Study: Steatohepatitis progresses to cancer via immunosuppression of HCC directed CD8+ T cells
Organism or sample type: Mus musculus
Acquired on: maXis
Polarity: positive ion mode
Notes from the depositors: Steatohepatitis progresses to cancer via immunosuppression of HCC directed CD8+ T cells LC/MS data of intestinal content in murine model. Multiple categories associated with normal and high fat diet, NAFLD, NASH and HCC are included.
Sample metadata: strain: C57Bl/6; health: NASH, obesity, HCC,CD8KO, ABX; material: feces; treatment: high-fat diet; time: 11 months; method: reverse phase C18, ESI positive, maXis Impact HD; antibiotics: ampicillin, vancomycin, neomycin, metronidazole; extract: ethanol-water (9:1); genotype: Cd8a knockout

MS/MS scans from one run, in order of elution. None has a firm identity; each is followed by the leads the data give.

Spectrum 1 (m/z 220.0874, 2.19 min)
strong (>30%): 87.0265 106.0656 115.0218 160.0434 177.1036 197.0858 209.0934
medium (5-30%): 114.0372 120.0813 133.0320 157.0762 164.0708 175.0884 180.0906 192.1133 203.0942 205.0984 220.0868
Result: Fragments with one fitting formula: 120.0813 C8H10N+, 106.0656 C7H8N+.

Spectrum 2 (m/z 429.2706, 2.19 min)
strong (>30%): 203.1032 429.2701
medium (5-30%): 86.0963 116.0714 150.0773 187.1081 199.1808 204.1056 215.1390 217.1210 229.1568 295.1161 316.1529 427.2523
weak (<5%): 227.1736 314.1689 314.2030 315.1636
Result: C20H37N4O6+; most likely C20H36N4O6 as [M+H]+. No structure assigned. A better scan would help confirm this. Confidence 0.92.
Fragment ions: 429.2701 C20H37N4O6+ precursor | 316.1529 C13H22N3O6+ | 315.1636 C13H23N4O5+ | 314.1689 C14H24N3O5+ | 227.1736 C12H23N2O2+ | 217.1210 C14H17O2+ | 215.1390 C10H19N2O3+ | 203.1032 C8H15N2O4+ | 199.1808 C11H23N2O+ | 187.1081 C8H15N2O3+ | 150.0773 C5H12NO4+ | 116.0714 C5H10NO2+ | 86.0963 C5H12N+

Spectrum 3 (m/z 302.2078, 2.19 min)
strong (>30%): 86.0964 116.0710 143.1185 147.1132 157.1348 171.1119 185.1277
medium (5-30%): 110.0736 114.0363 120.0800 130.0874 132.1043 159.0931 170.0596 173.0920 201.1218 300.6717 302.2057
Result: C14H28N3O4+; most likely C14H27N3O4 as [M+H]+. No structure assigned. Confidence 0.89.
Chance of each structure for C14H27N3O4 [M+H]+: Ala-Ile-Val, CCC(C)C(NC(=O)C(C)N)C(=O)NC(C(=O)O)C(C)C, p=0.06 | Ala-Leu-Val, CC(C)CC(NC(=O)C(C)N)C(=O)NC(C(=O)O)C(C)C, p=0.04 | other, p=0.90
Fragment ions: 302.2057 C14H28N3O4+ precursor | 201.1218 C9H17N2O3+ | 185.1277 C9H17N2O2+ | 173.0920 C7H13N2O3+ | 171.1119 C8H15N2O2+ | 159.0931 C10H11N2+ | 157.1348 C8H17N2O+ | 147.1132 C6H15N2O2+ | 143.1185 C7H15N2O+ | 130.0874 C6H12NO2+ | 120.0800 C8H10N+ | 116.0710 C5H10NO2+ | 86.0964 C5H12N+

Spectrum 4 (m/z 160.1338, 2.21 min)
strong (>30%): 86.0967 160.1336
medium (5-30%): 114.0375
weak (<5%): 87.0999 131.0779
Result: The ion is C8H18NO2+. A better scan would help confirm this. Confidence 0.98.
Fragment ions: 160.1336 C8H18NO2+ precursor | 86.0967 C5H12N+ (C3H6O2 lost)

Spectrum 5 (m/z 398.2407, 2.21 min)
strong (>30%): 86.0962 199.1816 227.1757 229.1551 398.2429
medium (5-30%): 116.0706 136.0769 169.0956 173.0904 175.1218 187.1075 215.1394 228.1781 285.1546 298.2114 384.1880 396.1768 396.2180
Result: Fragments with one fitting formula: 116.0706 C5H10NO2+, 86.0962 C5H12N+. Often a marker: 86.0962 (leucine or isoleucine immonium); isomers are possible.

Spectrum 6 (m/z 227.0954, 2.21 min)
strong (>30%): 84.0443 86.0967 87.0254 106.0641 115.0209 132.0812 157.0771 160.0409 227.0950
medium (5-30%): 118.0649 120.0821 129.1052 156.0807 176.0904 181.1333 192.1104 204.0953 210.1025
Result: Fragments with one fitting formula: 132.0812 C9H10N+, 86.0967 C5H12N+. Often a marker: 86.0967 (leucine or isoleucine immonium); isomers are possible.

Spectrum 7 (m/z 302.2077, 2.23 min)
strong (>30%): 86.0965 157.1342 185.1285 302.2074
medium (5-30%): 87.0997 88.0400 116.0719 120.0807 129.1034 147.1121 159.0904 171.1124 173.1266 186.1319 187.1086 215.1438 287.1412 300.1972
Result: C14H28N3O4+; most likely C14H27N3O4 as [M+H]+. No structure assigned. Confidence 0.86.
Chance of each structure for C14H27N3O4 [M+H]+: Ala-Ile-Val, CCC(C)C(NC(=O)C(C)N)C(=O)NC(C(=O)O)C(C)C, p=0.06 | Ala-Leu-Val, CC(C)CC(NC(=O)C(C)N)C(=O)NC(C(=O)O)C(C)C, p=0.04 | other, p=0.90
Fragment ions: 302.2074 C14H28N3O4+ precursor | 187.1086 C8H15N2O3+ | 185.1285 C9H17N2O2+ | 173.1266 C8H17N2O2+ | 171.1124 C8H15N2O2+ | 159.0904 C10H11N2+ | 157.1342 C8H17N2O+ | 147.1121 C6H15N2O2+ | 129.1034 C6H13N2O+ | 120.0807 C8H10N+ | 116.0719 C5H10NO2+ | 88.0400 C3H6NO2+ | 86.0965 C5H12N+

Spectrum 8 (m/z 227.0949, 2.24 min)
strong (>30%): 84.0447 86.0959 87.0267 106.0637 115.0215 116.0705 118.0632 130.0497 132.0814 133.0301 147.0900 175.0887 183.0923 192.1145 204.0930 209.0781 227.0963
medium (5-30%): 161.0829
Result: Fragments with one fitting formula: 132.0814 C9H10N+, 86.0959 C5H12N+, 84.0447 C4H6NO+. Often a marker: 86.0959 (leucine or isoleucine immonium), 84.0447 (glutamate or glutamine fragment); isomers are possible.

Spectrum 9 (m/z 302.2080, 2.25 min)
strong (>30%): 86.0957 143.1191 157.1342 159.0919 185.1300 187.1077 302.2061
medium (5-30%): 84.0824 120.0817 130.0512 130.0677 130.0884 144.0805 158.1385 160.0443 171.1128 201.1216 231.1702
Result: C14H28N3O4+; most likely C14H27N3O4 as [M+H]+. No structure assigned. A better scan would help confirm this. Confidence 0.90.
Chance of each structure for C14H27N3O4 [M+H]+: Ala-Leu-Val, CC(C)CC(NC(=O)C(C)N)C(=O)NC(C(=O)O)C(C)C, p=0.15 | Ala-Ile-Val, CCC(C)C(NC(=O)C(C)N)C(=O)NC(C(=O)O)C(C)C, p=0.08 | Ala-Val-Leu, CC(C)CC(NC(=O)C(NC(=O)C(C)N)C(C)C)C(=O)O, p=0.03 | other, p=0.74
Fragment ions: 302.2061 C14H28N3O4+ precursor | 231.1702 C11H23N2O3+ (C3H5NO lost) | 201.1216 C9H17N2O3+ | 187.1077 C8H15N2O3+ | 185.1300 C9H17N2O2+ | 171.1128 C8H15N2O2+ | 159.0919 C10H11N2+ | 157.1342 C8H17N2O+ | 144.0805 C10H10N+ | 143.1191 C7H15N2O+ | 130.0512 C5H8NO3+ | 120.0817 C8H10N+ | 86.0957 C5H12N+ | 84.0824 C5H10N+

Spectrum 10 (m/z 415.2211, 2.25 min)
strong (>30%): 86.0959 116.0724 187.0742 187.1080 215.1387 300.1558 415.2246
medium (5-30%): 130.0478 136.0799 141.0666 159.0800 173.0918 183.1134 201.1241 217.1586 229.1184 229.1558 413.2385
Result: Fragments with one fitting formula: 86.0959 C5H12N+. Often a marker: 86.0959 (leucine or isoleucine immonium); isomers are possible.

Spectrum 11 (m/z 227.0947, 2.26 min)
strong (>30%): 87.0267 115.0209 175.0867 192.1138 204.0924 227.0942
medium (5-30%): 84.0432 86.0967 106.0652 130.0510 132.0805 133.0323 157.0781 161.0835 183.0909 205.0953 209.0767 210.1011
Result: Fragments with one fitting formula: 86.0967 C5H12N+. Often a marker: 86.0967 (leucine or isoleucine immonium); isomers are possible.

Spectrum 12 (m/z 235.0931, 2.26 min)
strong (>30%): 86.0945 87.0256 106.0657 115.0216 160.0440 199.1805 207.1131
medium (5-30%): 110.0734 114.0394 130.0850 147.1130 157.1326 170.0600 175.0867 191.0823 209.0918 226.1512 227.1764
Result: Fragments with one fitting formula: 106.0657 C7H8N+.

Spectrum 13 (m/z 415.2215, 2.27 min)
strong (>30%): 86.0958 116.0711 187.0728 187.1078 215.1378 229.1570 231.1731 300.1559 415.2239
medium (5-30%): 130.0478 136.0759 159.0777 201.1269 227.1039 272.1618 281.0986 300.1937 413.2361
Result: Fragments with one fitting formula: 116.0711 C5H10NO2+, 86.0958 C5H12N+. Often a marker: 86.0958 (leucine or isoleucine immonium); isomers are possible. Formula candidates: C23H31N2O5+ (86% of fragment height).

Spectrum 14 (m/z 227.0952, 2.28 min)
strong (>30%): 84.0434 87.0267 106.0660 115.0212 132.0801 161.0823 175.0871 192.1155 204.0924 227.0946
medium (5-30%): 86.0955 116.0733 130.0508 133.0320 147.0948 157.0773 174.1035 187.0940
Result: Fragments with one fitting formula: 86.0955 C5H12N+. Often a marker: 86.0955 (leucine or isoleucine immonium); isomers are possible.

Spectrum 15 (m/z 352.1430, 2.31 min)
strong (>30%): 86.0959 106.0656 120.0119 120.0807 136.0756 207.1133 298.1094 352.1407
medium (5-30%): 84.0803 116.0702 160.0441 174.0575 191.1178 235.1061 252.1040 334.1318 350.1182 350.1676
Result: C14H26NO7S+; most likely C14H25NO7S as [M+H]+. No structure assigned. A better scan would help confirm this. Confidence 0.71.
Fragment ions: 352.1407 C14H26NO7S+ precursor | 334.1318 C14H24NO6S+ (H2O lost) | 298.1094 C14H20NO4S+ (3 H2O lost) | 252.1040 C13H18NO2S+ | 174.0575 C7H12NO2S+ | 160.0441 C6H10NO2S+ | 136.0756 C8H10NO+ | 120.0807 C8H10N+ | 120.0119 C3H6NO2S+ | 116.0702 C5H10NO2+ | 106.0656 C7H8N+ | 86.0959 C5H12N+ | 84.0803 C5H10N+
